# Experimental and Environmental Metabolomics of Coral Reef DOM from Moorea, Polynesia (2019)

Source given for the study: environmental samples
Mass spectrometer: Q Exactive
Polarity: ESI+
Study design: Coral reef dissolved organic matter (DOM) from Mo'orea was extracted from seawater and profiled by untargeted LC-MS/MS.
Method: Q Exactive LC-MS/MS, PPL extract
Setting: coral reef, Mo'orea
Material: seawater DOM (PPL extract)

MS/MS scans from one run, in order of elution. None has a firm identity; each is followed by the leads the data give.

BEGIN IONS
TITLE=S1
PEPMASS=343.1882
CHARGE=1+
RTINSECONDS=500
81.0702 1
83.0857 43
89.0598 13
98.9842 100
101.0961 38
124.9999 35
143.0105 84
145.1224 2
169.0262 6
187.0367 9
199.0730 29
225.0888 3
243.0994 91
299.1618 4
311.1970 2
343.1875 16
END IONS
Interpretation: Tentatively bis(2-butoxyethyl) 2-hydroxyethyl phosphate, CCCCOCCOP(=O)(OCCO)OCCOCCCC (C14H31O7P, [M+H]+). Likely class: Organic phosphoric acids and derivatives. Estimated probability 0.63.
Possible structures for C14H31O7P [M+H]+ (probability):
bis(2-butoxyethyl) 2-hydroxyethyl phosphate, CCCCOCCOP(=O)(OCCO)OCCOCCCC: 0.63
CCCCOCCOCCOP(=O)(O)OCCOCCCC (in silico): 0.05
other: 0.32
Peak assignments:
83.0857: C6H11+
89.0598: C4H9O2+
98.9842: H4O4P+
101.0961: C6H13O+
124.9999: C2H6O4P+
143.0105: C2H8O5P+
169.0262: C4H10O5P+
187.0367: C4H12O6P+
199.0730: C6H16O5P+
243.0994: C8H20O6P+
343.1875: precursor

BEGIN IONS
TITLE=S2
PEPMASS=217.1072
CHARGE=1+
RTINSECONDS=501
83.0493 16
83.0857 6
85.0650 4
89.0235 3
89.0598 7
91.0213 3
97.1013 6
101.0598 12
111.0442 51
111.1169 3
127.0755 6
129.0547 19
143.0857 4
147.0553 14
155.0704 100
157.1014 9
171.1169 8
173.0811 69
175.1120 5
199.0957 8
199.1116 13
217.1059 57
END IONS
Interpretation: [M+H]+ of C10H16O5; a weak lead is Lactone G (AA-DEG), O=C1CCCCC(=O)OCCOCCO1 or something close to it. Estimated probability 0.60.
Possible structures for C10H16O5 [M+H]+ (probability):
Lactone G (AA-DEG), O=C1CCCCC(=O)OCCOCCO1: 0.43
other: 0.57
Peak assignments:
83.0493: C5H7O+
83.0857: C6H11+
89.0598: C4H9O2+
97.1013: C7H13+
101.0598: C5H9O2+
111.0442: C6H7O2+
127.0755: C7H11O2+ (C3H6O3 lost)
129.0547: C6H9O3+ (C4H8O2 lost)
155.0704: C8H11O3+ (C2H6O2 lost)
173.0811: C8H13O4+ (C2H4O lost)
217.1059: precursor

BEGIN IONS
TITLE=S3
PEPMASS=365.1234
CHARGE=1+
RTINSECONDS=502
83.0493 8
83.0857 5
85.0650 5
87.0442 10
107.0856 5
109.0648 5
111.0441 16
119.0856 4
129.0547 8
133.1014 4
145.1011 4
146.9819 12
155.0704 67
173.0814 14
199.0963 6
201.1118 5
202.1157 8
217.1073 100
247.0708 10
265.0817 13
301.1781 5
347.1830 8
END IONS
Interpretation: Ion formula probably C18H21O8+. Estimated probability 0.85.
Possible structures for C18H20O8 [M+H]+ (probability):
O=C1CCCCC(=O)OCCOC(=O)c2cccc(c2)C(=O)OCCO1: 0.18
O=C1CCCCC(=O)OCCOC(=O)c2ccccc2C(=O)OCCO1 (in silico): 0.07
other: 0.75
Peak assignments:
83.0493: C5H7O+
83.0857: C6H11+
85.0650: C5H9O+
87.0442: C4H7O2+
107.0856: C8H11+
109.0648: C7H9O+
111.0441: C6H7O2+
119.0856: C9H11+
129.0547: C6H9O3+
133.1014: C10H13+
145.1011: C11H13+
155.0704: C8H11O3+
173.0814: C8H13O4+
199.0963: C10H15O4+
201.1118: C10H17O4+
217.1073: C10H17O5+

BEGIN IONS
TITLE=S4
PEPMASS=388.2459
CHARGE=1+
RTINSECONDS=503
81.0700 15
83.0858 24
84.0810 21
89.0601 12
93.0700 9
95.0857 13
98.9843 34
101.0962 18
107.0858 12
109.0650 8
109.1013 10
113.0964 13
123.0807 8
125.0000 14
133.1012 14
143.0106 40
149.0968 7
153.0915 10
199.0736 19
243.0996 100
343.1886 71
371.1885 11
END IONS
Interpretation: Ion formula probably C16H39NO7P+. Estimated probability 0.80.
Peak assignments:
81.0700: C6H9+
83.0858: C6H11+
89.0601: C4H9O2+
93.0700: C7H9+
95.0857: C7H11+
98.9843: H4O4P+
101.0962: C6H13O+
107.0858: C8H11+
109.0650: C7H9O+
109.1013: C8H13+
113.0964: C7H13O+
123.0807: C8H11O+
125.0000: C2H6O4P+
133.1012: C10H13+
143.0106: C2H8O5P+
149.0968: C10H13O+
153.0915: C9H13O2+
199.0736: C6H16O5P+
243.0996: C8H20O6P+
343.1886: C14H32O7P+ (C2H7N lost)

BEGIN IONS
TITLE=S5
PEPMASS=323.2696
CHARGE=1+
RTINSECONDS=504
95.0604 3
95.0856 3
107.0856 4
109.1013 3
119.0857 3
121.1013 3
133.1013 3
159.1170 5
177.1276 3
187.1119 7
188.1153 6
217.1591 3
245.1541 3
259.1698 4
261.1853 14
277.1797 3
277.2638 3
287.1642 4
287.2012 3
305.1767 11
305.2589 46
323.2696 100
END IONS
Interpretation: Ion formula probably C19H35N2O2+. Estimated probability 0.71.
Peak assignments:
95.0604: C5H7N2+
95.0856: C7H11+
107.0856: C8H11+
109.1013: C8H13+
119.0857: C9H11+
121.1013: C9H13+
133.1013: C10H13+
159.1170: C12H15+
177.1276: C12H17O+
277.2638: C18H33N2+ (CH2O2 lost)
305.2589: C19H33N2O+ (H2O lost)
323.2696: precursor

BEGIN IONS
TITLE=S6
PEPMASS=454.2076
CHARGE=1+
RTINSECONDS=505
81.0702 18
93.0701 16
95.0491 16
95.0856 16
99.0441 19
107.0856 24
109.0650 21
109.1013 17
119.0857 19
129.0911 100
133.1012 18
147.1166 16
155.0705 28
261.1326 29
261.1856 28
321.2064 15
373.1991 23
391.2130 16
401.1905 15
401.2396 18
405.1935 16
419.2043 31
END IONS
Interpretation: C22H32NO9+; most likely C22H28O9 as [M+NH4]+. No structure assigned. This scan alone may not settle the call. Estimated probability 0.84.
Peak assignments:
81.0702: C6H9+
93.0701: C7H9+
95.0491: C6H7O+
95.0856: C7H11+
99.0441: C5H7O2+
107.0856: C8H11+
109.0650: C7H9O+
109.1013: C8H13+
119.0857: C9H11+
129.0911: C7H13O2+
133.1012: C10H13+
147.1166: C11H15+
155.0705: C8H11O3+
261.1326: C12H21O6+
261.1856: C17H25O2+
321.2064: C19H29O4+

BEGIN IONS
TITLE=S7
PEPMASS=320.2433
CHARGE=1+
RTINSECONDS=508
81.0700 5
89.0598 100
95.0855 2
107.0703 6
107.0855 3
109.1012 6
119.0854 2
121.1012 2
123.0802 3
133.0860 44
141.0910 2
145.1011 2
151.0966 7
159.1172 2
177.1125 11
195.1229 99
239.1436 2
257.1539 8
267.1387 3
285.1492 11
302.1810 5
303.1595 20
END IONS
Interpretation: C16H34NO5+; most likely C16H30O5 as [M+NH4]+. No structure assigned. Estimated probability 0.86.
Possible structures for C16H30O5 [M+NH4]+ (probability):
2-[2-[2-(2-octa-2,7-dienoxyethoxy)ethoxy]ethoxy]ethanol, C=CCCCC=CCOCCOCCOCCOCCO: 0.18
OCCOCCOCCOCCOC1CCC=CCCC1 (in silico): 0.04
other: 0.78
Peak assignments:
81.0700: C6H9+
89.0598: C4H9O2+
107.0703: C4H11O3+
109.1012: C8H13+
133.0860: C6H13O3+
151.0966: C6H15O4+
177.1125: C8H17O4+
195.1229: C8H19O5+

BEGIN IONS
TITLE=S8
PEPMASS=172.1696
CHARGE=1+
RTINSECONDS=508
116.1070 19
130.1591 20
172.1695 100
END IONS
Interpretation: C10H22NO+; most likely C10H21NO as [M+H]+. No structure assigned. Likely class: Carboxylic acids and derivatives. Estimated probability 0.99.
Possible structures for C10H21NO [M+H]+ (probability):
N,N-Dibutylacetamide, CCCCN(CCCC)C(C)=O: 0.39
other: 0.61
Peak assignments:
116.1070: C6H14NO+ (C4H8 lost)
130.1591: C8H20N+ (C2H2O lost)
172.1695: precursor

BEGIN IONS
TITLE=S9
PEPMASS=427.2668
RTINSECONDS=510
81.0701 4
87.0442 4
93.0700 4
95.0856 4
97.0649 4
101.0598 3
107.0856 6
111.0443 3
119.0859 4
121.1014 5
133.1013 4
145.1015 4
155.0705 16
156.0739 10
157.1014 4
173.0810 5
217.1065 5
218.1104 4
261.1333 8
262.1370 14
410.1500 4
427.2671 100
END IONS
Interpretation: C21H40NaO7+; most likely C21H40O7 as [M+Na]+. No structure assigned. Likely class: Fatty Acyls. Another ion of the same compound would help confirm this. Estimated probability 0.87.
Peak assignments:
81.0701: C6H9+
87.0442: C4H7O2+
93.0700: C7H9+
95.0856: C7H11+
97.0649: C6H9O+
101.0598: C5H9O2+
107.0856: C8H11+
111.0443: C6H7O2+
119.0859: C9H11+
121.1014: C9H13+
133.1013: C10H13+
145.1015: C11H13+
155.0705: C8H11O3+
157.1014: C12H13+
173.0810: C8H13O4+
217.1065: C10H17O5+
261.1333: C12H21O6+
427.2671: precursor

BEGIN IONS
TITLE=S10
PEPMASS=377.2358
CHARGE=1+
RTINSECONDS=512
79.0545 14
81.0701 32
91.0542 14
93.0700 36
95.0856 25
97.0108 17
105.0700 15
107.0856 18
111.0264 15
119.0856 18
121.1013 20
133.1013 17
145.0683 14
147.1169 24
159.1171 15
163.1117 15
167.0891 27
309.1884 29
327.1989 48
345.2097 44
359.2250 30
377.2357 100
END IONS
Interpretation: Ion formula probably C19H37O5S+. This spectrum alone may not be enough to confirm it. Estimated probability 0.54.
Peak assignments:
79.0545: C6H7+
81.0701: C6H9+
91.0542: C7H7+
93.0700: C7H9+
95.0856: C7H11+
97.0108: C5H5S+
105.0700: C8H9+
107.0856: C8H11+
111.0264: C6H7S+
119.0856: C9H11+
121.1013: C9H13+
133.1013: C10H13+
145.0683: C7H13OS+
147.1169: C11H15+
159.1171: C12H15+
163.1117: C11H15O+
167.0891: C10H15S+
309.1884: C18H29O2S+ (CH8O3 lost)
327.1989: C18H31O3S+ (CH6O2 lost)
345.2097: C18H33O4S+ (CH4O lost)
359.2250: C19H35O4S+ (H2O lost)
377.2357: precursor

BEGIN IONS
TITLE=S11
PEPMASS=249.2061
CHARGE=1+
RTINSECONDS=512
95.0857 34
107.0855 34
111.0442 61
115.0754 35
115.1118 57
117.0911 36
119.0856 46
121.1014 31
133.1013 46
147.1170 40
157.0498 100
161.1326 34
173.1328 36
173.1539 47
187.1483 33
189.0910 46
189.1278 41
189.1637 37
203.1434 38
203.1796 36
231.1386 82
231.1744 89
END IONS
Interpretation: Ion formula probably C13H29O4+.

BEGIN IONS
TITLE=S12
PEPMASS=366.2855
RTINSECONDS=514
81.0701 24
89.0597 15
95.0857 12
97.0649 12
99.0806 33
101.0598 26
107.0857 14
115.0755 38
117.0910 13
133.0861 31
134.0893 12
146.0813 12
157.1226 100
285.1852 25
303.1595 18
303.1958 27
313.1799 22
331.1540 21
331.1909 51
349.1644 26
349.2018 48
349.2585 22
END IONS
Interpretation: C18H40NO6+; most likely C18H36O6 as [M+NH4]+. No structure assigned. Estimated probability 0.81.
Peak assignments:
81.0701: C6H9+
89.0597: C4H9O2+
95.0857: C7H11+
97.0649: C6H9O+
99.0806: C6H11O+
101.0598: C5H9O2+
107.0857: C8H11+
115.0755: C6H11O2+
117.0910: C6H13O2+
133.0861: C6H13O3+
157.1226: C9H17O2+
349.2585: C18H37O6+ (NH3 lost)

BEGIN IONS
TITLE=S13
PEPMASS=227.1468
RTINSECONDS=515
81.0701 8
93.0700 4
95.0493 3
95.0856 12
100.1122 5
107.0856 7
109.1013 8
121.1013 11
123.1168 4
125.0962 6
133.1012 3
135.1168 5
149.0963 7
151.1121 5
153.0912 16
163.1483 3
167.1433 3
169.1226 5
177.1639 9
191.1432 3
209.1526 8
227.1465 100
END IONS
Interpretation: C13H23OS+; most likely C13H22OS as [M+H]+. No structure assigned. This scan alone may not settle the call. Estimated probability 0.82.
Peak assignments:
81.0701: C6H9+
93.0700: C7H9+
95.0493: C6H7O+
95.0856: C7H11+
107.0856: C8H11+
109.1013: C8H13+
121.1013: C9H13+
123.1168: C9H15+
125.0962: C8H13O+
133.1012: C10H13+ (C3H10OS lost)
135.1168: C10H15+ (C3H8OS lost)
149.0963: C10H13O+ (C3H10S lost)
151.1121: C10H15O+ (C3H8S lost)
163.1483: C12H19+ (CH4OS lost)
167.1433: C11H19O+ (C2H4S lost)
177.1639: C13H21+ (H2OS lost)
191.1432: C13H19O+ (H4S lost)
227.1465: precursor

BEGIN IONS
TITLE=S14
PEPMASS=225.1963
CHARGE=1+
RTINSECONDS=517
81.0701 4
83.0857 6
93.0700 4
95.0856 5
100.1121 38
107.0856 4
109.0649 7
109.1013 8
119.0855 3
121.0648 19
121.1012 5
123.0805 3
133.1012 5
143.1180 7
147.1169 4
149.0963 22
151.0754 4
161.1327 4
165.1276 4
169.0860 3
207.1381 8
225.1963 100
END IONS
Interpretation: [M+H]+ of C13H24N2O; a weak lead is Dicyclohexylurea, O=C(NC1CCCCC1)NC1CCCCC1 or something close to it. Estimated probability 0.62.
Possible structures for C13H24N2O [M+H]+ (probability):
Dicyclohexylurea, O=C(NC1CCCCC1)NC1CCCCC1: 0.13
other: 0.87
Peak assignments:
81.0701: C6H9+
83.0857: C6H11+
93.0700: C7H9+
95.0856: C7H11+
100.1121: C6H14N+
107.0856: C8H11+
109.0649: C7H9O+
109.1013: C8H13+
119.0855: C9H11+
121.0648: C8H9O+
121.1012: C9H13+
123.0805: C8H11O+
133.1012: C10H13+ (C3H12N2O lost)
143.1180: C7H15N2O+ (C6H10 lost)
147.1169: C11H15+ (C2H10N2O lost)
161.1327: C12H17+ (CH8N2O lost)
165.1276: C11H17O+ (C2H8N2 lost)
225.1963: precursor

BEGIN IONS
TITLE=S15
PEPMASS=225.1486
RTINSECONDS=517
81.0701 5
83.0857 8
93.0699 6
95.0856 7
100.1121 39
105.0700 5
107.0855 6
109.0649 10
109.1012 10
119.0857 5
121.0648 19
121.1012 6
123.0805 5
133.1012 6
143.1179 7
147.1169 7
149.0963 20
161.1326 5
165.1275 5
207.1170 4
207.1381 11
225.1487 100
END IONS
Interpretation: C13H21O3+; most likely C13H20O3 as [M+H]+. No structure assigned. Estimated probability 0.85.
Possible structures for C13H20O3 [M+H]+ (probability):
Methyl jasmonate, CCC=CCC1C(=O)CCC1CC(=O)OC: 0.16
CC12C=CC3(OO1)C(C)(C)CCCC3(C)O2: 0.07
Cadopherone A, CCC(C)C1=C2C(=O)OC(C)C(C)C2CO1: 0.05
other: 0.72
Peak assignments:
81.0701: C6H9+
83.0857: C6H11+
93.0699: C7H9+
95.0856: C7H11+
105.0700: C8H9+
107.0855: C8H11+
109.0649: C7H9O+
109.1012: C8H13+
119.0857: C9H11+
121.0648: C8H9O+
121.1012: C9H13+
123.0805: C8H11O+
133.1012: C10H13+ (C3H8O3 lost)
147.1169: C11H15+ (C2H6O3 lost)
149.0963: C10H13O+ (C3H8O2 lost)
161.1326: C12H17+ (CH2O2 + H2O lost)
165.1275: C11H17O+ (C2H4O2 lost)
207.1381: C13H19O2+ (H2O lost)
225.1487: precursor

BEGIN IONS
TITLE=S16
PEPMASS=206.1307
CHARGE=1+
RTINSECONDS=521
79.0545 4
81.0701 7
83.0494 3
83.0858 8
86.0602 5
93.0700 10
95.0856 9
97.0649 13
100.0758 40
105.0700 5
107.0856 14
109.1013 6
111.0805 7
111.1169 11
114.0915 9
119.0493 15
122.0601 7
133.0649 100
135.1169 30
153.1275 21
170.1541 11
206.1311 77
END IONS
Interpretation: C10H21ClNO+; most likely C10H20ClNO as [M+H]+. No structure assigned. Estimated probability 0.75.
Possible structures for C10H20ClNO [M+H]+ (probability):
10-chlorodecanamide, NC(=O)CCCCCCCCCCl: 0.33
other: 0.67
Peak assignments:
81.0701: C6H9+
83.0858: C6H11+
86.0602: C4H8NO+
93.0700: C7H9+
95.0856: C7H11+
97.0649: C6H9O+
100.0758: C5H10NO+
107.0856: C8H11+ (C2H10ClNO lost)
109.1013: C8H13+ (C2H8ClNO lost)
111.0805: C7H11O+ (C3H10ClN lost)
111.1169: C8H15+ (C2H6ClNO lost)
114.0915: C6H12NO+ (C4H9Cl lost)
170.1541: C10H20NO+ (HCl lost)
206.1311: precursor

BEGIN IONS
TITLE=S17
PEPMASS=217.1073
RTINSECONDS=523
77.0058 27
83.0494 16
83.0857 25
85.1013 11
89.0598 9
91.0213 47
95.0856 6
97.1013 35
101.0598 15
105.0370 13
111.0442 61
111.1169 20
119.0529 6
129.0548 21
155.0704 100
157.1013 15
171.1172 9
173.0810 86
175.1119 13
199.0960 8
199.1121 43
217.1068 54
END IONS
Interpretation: Ion formula probably C10H17O5+. Estimated probability 0.79.
Peak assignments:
83.0494: C5H7O+
83.0857: C6H11+
85.1013: C6H13+
89.0598: C4H9O2+
95.0856: C7H11+
97.1013: C7H13+
101.0598: C5H9O2+
111.0442: C6H7O2+
111.1169: C8H15+
129.0548: C6H9O3+ (C4H8O2 lost)
155.0704: C8H11O3+ (C2H6O2 lost)
173.0810: C8H13O4+ (C2H4O lost)
199.0960: C10H15O4+ (H2O lost)
217.1068: precursor

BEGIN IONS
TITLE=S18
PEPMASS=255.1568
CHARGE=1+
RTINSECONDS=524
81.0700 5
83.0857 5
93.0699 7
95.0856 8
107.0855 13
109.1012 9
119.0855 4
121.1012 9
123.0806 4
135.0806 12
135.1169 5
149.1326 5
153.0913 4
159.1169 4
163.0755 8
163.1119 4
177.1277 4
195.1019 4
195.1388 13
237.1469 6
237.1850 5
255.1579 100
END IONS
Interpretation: C12H24NaO4+; most likely C12H24O4 as [M+Na]+. No structure assigned. Estimated probability 0.71.
Peak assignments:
81.0700: C6H9+
83.0857: C6H11+
93.0699: C7H9+
95.0856: C7H11+
107.0855: C8H11+
109.1012: C8H13+
119.0855: C9H11+
121.1012: C9H13+
123.0806: C8H11O+
135.0806: C9H11O+
135.1169: C10H15+
149.1326: C11H17+
153.0913: C9H13O2+
159.1169: C12H15+ (H9NaO4 lost)
163.1119: C11H15O+ (CH9NaO3 lost)
177.1277: C12H17O+ (H7NaO3 lost)
195.1388: C12H19O2+ (H5NaO2 lost)
237.1469: C12H22NaO3+ (H2O lost)
255.1579: precursor

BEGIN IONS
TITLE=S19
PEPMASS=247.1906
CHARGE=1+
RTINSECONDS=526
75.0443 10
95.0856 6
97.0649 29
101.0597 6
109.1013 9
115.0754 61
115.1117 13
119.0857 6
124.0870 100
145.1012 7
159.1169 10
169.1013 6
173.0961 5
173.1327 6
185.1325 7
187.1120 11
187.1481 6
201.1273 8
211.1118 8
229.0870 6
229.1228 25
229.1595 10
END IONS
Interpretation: The ion is C13H27O4+. Another ion of the same compound would help confirm this.

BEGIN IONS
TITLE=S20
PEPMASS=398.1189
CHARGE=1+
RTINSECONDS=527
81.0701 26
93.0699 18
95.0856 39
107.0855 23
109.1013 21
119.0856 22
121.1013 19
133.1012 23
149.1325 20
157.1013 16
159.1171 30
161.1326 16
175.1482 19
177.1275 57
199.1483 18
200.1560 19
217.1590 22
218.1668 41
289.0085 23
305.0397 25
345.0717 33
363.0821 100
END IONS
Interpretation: Ion formula probably C19H25ClNO4S+. Estimated probability 0.51.
Peak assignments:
81.0701: C6H9+
93.0699: C7H9+
95.0856: C7H11+
107.0855: C8H11+
109.1013: C8H13+
119.0856: C9H11+
121.1013: C9H13+
133.1012: C10H13+
149.1325: C11H17+
157.1013: C12H13+
159.1171: C12H15+
161.1326: C12H17+
175.1482: C13H19+
177.1275: C12H17O+
199.1483: C15H19+
200.1560: C15H20+•
217.1590: C15H21O+
305.0397: C16H14ClO2S+ (C3H11NO2 lost)
345.0717: C19H18ClO2S+ (2 H2O + NH3 lost)
363.0821: C19H20ClO3S+ (H2O + NH3 lost)

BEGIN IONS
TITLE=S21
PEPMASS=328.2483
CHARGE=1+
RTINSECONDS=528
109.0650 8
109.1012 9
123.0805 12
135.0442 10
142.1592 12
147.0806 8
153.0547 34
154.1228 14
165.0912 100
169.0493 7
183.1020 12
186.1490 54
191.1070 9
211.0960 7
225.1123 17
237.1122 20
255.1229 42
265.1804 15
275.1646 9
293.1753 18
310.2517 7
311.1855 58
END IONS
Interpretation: Ion formula probably C18H34NO4+. Estimated probability 0.57.
Peak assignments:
109.0650: C7H9O+
109.1012: C8H13+
123.0805: C8H11O+
135.0442: C8H7O2+
142.1592: C9H20N+
147.0806: C10H11O+
153.0547: C8H9O3+
154.1228: C9H16NO+
165.0912: C10H13O2+
169.0493: C8H9O4+
183.1020: C10H15O3+
186.1490: C10H20NO2+
265.1804: C16H25O3+ (C2H9NO lost)

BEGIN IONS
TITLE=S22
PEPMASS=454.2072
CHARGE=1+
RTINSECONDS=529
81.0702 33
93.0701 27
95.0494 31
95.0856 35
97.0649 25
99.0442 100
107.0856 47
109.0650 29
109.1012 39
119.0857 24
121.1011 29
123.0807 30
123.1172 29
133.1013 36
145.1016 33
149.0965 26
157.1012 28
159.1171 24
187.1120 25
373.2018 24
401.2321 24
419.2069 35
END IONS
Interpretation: C22H32NO9+; most likely C22H28O9 as [M+NH4]+. No structure assigned. This scan alone may not settle the call. Estimated probability 0.76.
Peak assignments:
81.0702: C6H9+
93.0701: C7H9+
95.0494: C6H7O+
95.0856: C7H11+
97.0649: C6H9O+
99.0442: C5H7O2+
107.0856: C8H11+
109.0650: C7H9O+
109.1012: C8H13+
119.0857: C9H11+
121.1011: C9H13+
123.0807: C8H11O+
123.1172: C9H15+
133.1013: C10H13+
145.1016: C11H13+
149.0965: C10H13O+
157.1012: C12H13+
159.1171: C12H15+
187.1120: C13H15O+
